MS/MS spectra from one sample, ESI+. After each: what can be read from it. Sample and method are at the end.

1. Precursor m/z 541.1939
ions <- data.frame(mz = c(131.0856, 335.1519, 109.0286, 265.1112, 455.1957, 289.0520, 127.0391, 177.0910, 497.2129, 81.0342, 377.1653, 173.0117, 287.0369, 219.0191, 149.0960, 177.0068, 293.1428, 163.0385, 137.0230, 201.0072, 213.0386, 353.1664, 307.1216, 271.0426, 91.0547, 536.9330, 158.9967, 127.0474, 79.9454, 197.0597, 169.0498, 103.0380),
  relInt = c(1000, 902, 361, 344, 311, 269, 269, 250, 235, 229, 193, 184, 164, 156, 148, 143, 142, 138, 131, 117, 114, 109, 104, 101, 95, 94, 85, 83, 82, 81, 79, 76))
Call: Neutral losses: C3H2O3 to 455.1957. Low-mass fragments fit 131.0856 C10H11+, 127.0391 C6H7O3+, 109.0286 C6H5O2+, 91.0547 C7H7+, 81.0342 C5H5O+. Formula: undetermined. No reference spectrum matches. tR 5.3 min.

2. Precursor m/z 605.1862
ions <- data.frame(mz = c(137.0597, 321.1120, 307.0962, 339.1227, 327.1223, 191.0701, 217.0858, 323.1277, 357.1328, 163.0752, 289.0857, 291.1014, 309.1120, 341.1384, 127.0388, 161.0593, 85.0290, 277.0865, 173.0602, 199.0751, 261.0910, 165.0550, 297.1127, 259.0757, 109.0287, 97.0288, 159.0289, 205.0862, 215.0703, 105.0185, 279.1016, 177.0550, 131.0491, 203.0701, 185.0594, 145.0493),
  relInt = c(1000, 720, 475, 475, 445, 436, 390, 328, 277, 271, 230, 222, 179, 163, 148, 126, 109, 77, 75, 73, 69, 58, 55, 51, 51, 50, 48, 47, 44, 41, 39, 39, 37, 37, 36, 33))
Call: Ion C29H33O14+, likely [M+H]+ of C29H32O14; structure open. (p = 0.83). tR 5.3 min.
Assigned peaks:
357.1328 C20H21O6+
341.1384 C20H21O5+
339.1227 C20H19O5+
327.1223 C19H19O5+
323.1277 C20H19O4+
321.1120 C20H17O4+
309.1120 C19H17O4+
307.0962 C19H15O4+
297.1127 C18H17O4+
291.1014 C19H15O3+
289.0857 C19H13O3+
277.0865 C18H13O3+
261.0910 C18H13O2+
259.0757 C18H11O2+
217.0858 C13H13O3+
215.0703 C13H11O3+
205.0862 C12H13O3+
199.0751 C13H11O2+
191.0701 C11H11O3+
173.0602 C11H9O2+
165.0550 C9H9O3+
163.0752 C10H11O2+
161.0593 C10H9O2+
159.0289 C6H7O5+
137.0597 C8H9O2+
127.0388 C6H7O3+
109.0287 C6H5O2+
105.0185 C3H5O4+
97.0288 C5H5O2+
85.0290 C4H5O2+

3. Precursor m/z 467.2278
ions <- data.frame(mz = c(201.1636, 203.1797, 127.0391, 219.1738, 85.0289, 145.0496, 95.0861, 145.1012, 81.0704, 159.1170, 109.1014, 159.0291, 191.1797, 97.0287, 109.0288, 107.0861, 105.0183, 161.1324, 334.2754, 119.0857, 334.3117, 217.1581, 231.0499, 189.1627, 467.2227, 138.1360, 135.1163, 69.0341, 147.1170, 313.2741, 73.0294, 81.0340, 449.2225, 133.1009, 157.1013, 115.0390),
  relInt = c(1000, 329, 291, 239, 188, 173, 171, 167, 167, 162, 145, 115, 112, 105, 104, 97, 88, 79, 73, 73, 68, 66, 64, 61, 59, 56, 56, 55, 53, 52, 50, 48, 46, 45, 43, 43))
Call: Composition C24H35O9+; not identified further. A better scan would help confirm this. (p = 0.97). tR 5.4 min.
Assigned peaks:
467.2227 C24H35O9+ precursor
231.0499 C9H11O7+
219.1738 C15H23O+
217.1581 C15H21O+
203.1797 C15H23+
201.1636 C15H21+
191.1797 C14H23+
161.1324 C12H17+
159.1170 C12H15+
159.0291 C6H7O5+
157.1013 C12H13+
147.1170 C11H15+
145.1012 C11H13+
145.0496 C6H9O4+
135.1163 C10H15+
133.1009 C10H13+
127.0391 C6H7O3+
119.0857 C9H11+
115.0390 C5H7O3+
109.1014 C8H13+
109.0288 C6H5O2+
107.0861 C8H11+
105.0183 C3H5O4+
97.0287 C5H5O2+
95.0861 C7H11+
85.0289 C4H5O2+
81.0704 C6H9+
81.0340 C5H5O+
73.0294 C3H5O2+
69.0341 C4H5O+

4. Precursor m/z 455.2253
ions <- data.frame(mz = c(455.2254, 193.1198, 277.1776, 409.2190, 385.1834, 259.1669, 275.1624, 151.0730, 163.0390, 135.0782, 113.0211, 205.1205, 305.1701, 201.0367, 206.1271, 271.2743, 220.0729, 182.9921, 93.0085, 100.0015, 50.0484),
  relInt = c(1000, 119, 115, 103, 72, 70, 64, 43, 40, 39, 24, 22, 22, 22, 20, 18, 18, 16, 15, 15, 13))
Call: Ion formula probably C21H36NaO9+. (p = 0.76). tR 5.4 min.
Assigned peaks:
455.2254 C21H36NaO9+ precursor
409.2190 C20H34NaO7+ (loss of CH2O2)
385.1834 C17H30NaO8+ (loss of C4H6O)
277.1776 C15H26NaO3+ (loss of C6H10O6)
275.1624 C15H24NaO3+ (loss of C6H12O6)
259.1669 C15H24NaO2+ (loss of C6H12O7)
220.0729 C12H12O4+•
205.1205 C11H18NaO2+
201.0367 C6H10NaO6+
193.1198 C10H18NaO2+
163.0390 C9H7O3+
151.0730 C7H12NaO2+
135.0782 C7H12NaO+
113.0211 C3H6NaO3+

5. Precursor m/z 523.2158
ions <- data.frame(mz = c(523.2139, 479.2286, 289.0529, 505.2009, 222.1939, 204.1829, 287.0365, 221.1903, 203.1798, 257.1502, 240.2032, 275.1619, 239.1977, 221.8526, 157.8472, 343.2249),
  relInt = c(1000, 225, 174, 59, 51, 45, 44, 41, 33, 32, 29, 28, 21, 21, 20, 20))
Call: Ion formula probably C24H36NaO11+. tR 5.4 min.

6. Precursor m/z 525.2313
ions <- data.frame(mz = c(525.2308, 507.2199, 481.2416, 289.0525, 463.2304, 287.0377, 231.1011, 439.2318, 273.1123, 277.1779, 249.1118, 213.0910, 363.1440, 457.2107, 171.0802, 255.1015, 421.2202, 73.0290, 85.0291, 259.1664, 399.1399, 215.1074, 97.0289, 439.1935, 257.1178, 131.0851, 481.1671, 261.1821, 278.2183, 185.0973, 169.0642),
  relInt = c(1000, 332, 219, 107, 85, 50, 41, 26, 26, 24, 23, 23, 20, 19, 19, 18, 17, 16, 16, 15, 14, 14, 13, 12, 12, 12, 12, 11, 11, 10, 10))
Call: Ion C24H38NaO11+, likely [M+Na]+ of C24H38O11; structure open. (p = 0.90). tR 5.5 min.
Assigned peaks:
525.2308 C24H38NaO11+ precursor
507.2199 C24H36NaO10+ (loss of H2O)
481.2416 C23H38NaO9+ (loss of CO2)
463.2304 C23H36NaO8+ (loss of CH2O3)
439.2318 C21H36NaO8+ (loss of C3H2O3)
421.2202 C21H34NaO7+ (loss of C3H4O4)
289.0525 C9H14NaO9+
287.0377 C9H12NaO9+
277.1779 C15H26NaO3+
273.1123 C16H17O4+
259.1664 C15H24NaO2+
255.1015 C16H15O3+
249.1118 C14H17O4+
231.1011 C14H15O3+
215.1074 C14H15O2+
213.0910 C14H13O2+
171.0802 C12H11O+
97.0289 C5H5O2+
85.0291 C4H5O2+
73.0290 C3H5O2+

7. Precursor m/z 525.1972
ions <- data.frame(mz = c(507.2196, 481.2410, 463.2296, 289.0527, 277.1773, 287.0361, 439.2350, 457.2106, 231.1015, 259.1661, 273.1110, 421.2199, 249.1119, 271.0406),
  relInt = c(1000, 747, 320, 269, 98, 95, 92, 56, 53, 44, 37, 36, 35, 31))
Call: Ion formula probably C23H34NaO12+. A better scan would help confirm this. tR 5.6 min.

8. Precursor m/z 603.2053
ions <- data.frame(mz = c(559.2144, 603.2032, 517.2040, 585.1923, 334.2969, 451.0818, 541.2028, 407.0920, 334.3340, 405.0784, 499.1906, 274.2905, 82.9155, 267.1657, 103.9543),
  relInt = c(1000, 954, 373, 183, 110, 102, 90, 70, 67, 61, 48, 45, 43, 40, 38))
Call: Ion formula probably C28H36NaO13+. (p = 0.70). tR 5.6 min.
Assigned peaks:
603.2032 C28H36NaO13+ precursor
585.1923 C28H34NaO12+ (loss of H2O)
559.2144 C27H36NaO11+ (loss of CO2)
541.2028 C27H34NaO10+ (loss of CH2O3)
517.2040 C25H34NaO10+ (loss of C3H2O3)
405.0784 C17H18NaO10+ (loss of C11H18O3)

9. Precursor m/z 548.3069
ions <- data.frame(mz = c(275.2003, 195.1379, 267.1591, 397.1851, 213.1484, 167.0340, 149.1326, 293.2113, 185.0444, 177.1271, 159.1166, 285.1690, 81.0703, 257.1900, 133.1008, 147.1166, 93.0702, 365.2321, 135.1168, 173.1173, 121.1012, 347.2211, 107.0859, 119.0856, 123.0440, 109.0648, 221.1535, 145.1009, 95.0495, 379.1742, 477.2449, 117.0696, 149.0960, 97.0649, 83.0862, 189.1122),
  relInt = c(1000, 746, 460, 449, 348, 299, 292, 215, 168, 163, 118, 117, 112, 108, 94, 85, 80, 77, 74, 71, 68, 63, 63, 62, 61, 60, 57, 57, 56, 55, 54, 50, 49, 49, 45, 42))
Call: Ion C26H46NO11+, likely [M+NH4]+ of C26H42O11; structure open. (p = 0.84). tR 5.6 min.
Assigned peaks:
365.2321 C21H33O5+ (loss of C5H13NO6)
293.2113 C18H29O3+
285.1690 C15H25O5+
275.2003 C18H27O2+
267.1591 C15H23O4+
257.1900 C18H25O+
221.1535 C14H21O2+
213.1484 C12H21O3+
195.1379 C12H19O2+
189.1122 C9H17O4+
185.0444 C8H9O5+
177.1271 C12H17O+
173.1173 C9H17O3+
167.0340 C8H7O4+
159.1166 C12H15+
149.1326 C11H17+
149.0960 C10H13O+
147.1166 C11H15+
145.1009 C11H13+
135.1168 C10H15+
133.1008 C10H13+
123.0440 C7H7O2+
121.1012 C9H13+
119.0856 C9H11+
117.0696 C9H9+
109.0648 C7H9O+
107.0859 C8H11+
97.0649 C6H9O+
95.0495 C6H7O+
93.0702 C7H9+
83.0862 C6H11+
81.0703 C6H9+

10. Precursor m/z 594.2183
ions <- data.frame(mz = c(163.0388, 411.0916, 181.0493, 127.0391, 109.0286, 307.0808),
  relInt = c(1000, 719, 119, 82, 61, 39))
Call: Ion formula probably C28H36NO13+. (p = 0.70). tR 5.7 min.
Assigned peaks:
411.0916 C18H19O11+ (loss of C10H17NO2)
181.0493 C9H9O4+
163.0388 C9H7O3+
127.0391 C6H7O3+
109.0286 C6H5O2+

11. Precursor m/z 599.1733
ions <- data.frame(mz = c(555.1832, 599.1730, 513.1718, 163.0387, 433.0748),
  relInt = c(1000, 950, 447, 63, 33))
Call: Ion formula probably C28H32NaO13+. (p = 0.73). tR 5.7 min.
Assigned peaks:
599.1730 C28H32NaO13+ precursor
555.1832 C27H32NaO11+ (loss of CO2)
513.1718 C25H30NaO10+ (loss of C3H2O3)
163.0387 C9H7O3+

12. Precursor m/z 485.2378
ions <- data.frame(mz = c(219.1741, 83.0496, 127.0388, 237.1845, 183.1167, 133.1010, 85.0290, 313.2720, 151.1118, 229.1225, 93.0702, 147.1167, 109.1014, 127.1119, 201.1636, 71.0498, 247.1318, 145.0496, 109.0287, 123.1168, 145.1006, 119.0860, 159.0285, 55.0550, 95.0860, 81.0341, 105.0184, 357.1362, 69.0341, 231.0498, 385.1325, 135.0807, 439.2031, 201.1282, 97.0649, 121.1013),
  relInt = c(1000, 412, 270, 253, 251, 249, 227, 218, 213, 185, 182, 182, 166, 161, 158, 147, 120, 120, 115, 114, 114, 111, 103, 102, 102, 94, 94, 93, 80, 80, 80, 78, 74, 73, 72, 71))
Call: Ion formula probably C24H37O10+. (p = 0.76). tR 5.7 min.
Assigned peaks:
247.1318 C15H19O3+
237.1845 C15H25O2+
231.0498 C9H11O7+
229.1225 C15H17O2+
219.1741 C15H23O+
201.1636 C15H21+
201.1282 C14H17O+
183.1167 C14H15+
159.0285 C6H7O5+
151.1118 C10H15O+
147.1167 C11H15+
145.1006 C11H13+
145.0496 C6H9O4+
135.0807 C9H11O+
133.1010 C10H13+
127.1119 C8H15O+
127.0388 C6H7O3+
123.1168 C9H15+
121.1013 C9H13+
119.0860 C9H11+
109.1014 C8H13+
109.0287 C6H5O2+
105.0184 C3H5O4+
97.0649 C6H9O+
95.0860 C7H11+
93.0702 C7H9+
85.0290 C4H5O2+
83.0496 C5H7O+
81.0341 C5H5O+
71.0498 C4H7O+
69.0341 C4H5O+
55.0550 C4H7+

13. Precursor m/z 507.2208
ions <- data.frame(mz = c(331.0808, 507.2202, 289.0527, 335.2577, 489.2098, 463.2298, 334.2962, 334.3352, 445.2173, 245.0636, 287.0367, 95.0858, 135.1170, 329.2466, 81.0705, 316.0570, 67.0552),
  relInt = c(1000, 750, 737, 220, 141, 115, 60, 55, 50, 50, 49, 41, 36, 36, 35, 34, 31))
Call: Ion formula probably C24H36NaO10+. (p = 0.54). tR 5.7 min.
Assigned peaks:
507.2202 C24H36NaO10+ precursor
489.2098 C24H34NaO9+ (loss of H2O)
463.2298 C23H36NaO8+ (loss of CO2)
331.0808 C15H16NaO7+ (loss of C9H20O3)
289.0527 C9H14NaO9+
287.0367 C9H12NaO9+
245.0636 C8H14NaO7+
95.0858 C7H11+

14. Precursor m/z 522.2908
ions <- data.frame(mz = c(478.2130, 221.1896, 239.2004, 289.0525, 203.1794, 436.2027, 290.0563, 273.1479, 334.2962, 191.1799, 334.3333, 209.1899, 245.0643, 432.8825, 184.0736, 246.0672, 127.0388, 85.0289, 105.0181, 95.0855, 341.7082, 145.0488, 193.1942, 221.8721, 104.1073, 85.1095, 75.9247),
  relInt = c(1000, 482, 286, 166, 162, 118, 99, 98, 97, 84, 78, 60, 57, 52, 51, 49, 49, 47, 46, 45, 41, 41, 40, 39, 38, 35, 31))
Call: Ion formula probably C24H44NO11+. tR 5.8 min.

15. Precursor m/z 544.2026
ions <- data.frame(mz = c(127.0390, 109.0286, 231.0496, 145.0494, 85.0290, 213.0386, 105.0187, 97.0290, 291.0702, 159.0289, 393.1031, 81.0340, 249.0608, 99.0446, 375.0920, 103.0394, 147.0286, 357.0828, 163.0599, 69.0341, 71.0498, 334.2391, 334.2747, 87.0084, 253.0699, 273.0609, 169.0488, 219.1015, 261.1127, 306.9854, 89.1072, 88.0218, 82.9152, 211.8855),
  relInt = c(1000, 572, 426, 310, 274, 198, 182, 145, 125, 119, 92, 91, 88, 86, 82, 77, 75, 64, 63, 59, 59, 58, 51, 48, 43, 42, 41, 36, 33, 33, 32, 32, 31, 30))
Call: Ion formula probably C24H34NO13+. (p = 0.81). tR 5.8 min.
Assigned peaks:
393.1031 C15H21O12+ (loss of C9H13NO)
375.0920 C15H19O11+ (loss of C9H15NO2)
357.0828 C15H17O10+ (loss of C9H17NO3)
334.2391 C20H32NO3+
291.0702 C11H15O9+
273.0609 C11H13O8+
253.0699 C12H13O6+
249.0608 C9H13O8+
231.0496 C9H11O7+
213.0386 C9H9O6+
169.0488 C8H9O4+
163.0599 C6H11O5+
159.0289 C6H7O5+
147.0286 C5H7O5+
145.0494 C6H9O4+
127.0390 C6H7O3+
109.0286 C6H5O2+
105.0187 C3H5O4+
103.0394 C4H7O3+
99.0446 C5H7O2+
97.0290 C5H5O2+
87.0084 C3H3O3+
85.0290 C4H5O2+
81.0340 C5H5O+
71.0498 C4H7O+
69.0341 C4H5O+

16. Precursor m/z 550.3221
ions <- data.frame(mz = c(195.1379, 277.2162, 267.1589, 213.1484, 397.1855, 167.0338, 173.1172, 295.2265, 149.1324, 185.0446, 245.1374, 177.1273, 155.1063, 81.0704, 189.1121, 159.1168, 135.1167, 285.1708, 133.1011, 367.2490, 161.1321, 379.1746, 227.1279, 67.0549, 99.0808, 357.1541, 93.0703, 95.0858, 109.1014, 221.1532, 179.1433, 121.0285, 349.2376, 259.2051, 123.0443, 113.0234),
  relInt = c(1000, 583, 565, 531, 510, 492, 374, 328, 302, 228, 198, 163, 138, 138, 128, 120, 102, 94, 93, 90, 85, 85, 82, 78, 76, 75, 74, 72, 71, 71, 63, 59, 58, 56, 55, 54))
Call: Ion C26H48NO11+, likely [M+NH4]+ of C26H44O11; structure open. (p = 0.83). tR 5.9 min.
Assigned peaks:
367.2490 C21H35O5+ (loss of C5H13NO6)
295.2265 C18H31O3+
285.1708 C15H25O5+
277.2162 C18H29O2+
267.1589 C15H23O4+
259.2051 C18H27O+
245.1374 C12H21O5+
227.1279 C12H19O4+
221.1532 C14H21O2+
213.1484 C12H21O3+
195.1379 C12H19O2+
189.1121 C9H17O4+
185.0446 C8H9O5+
179.1433 C12H19O+
177.1273 C12H17O+
173.1172 C9H17O3+
167.0338 C8H7O4+
161.1321 C12H17+
159.1168 C12H15+
155.1063 C9H15O2+
149.1324 C11H17+
135.1167 C10H15+
133.1011 C10H13+
123.0443 C7H7O2+
121.0285 C7H5O2+
113.0234 C5H5O3+
109.1014 C8H13+
99.0808 C6H11O+
95.0858 C7H11+
93.0703 C7H9+
81.0704 C6H9+
67.0549 C5H7+

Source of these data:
Species: Tanacetum parthenium
Instrument: Orbitrap Fusion
Study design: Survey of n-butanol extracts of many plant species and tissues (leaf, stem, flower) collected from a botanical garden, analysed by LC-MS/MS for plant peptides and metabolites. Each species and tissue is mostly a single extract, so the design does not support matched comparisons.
Material: flower
Setting: botanical garden, adult live plants
Dataset: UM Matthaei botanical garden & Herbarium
Tags: Plant peptides
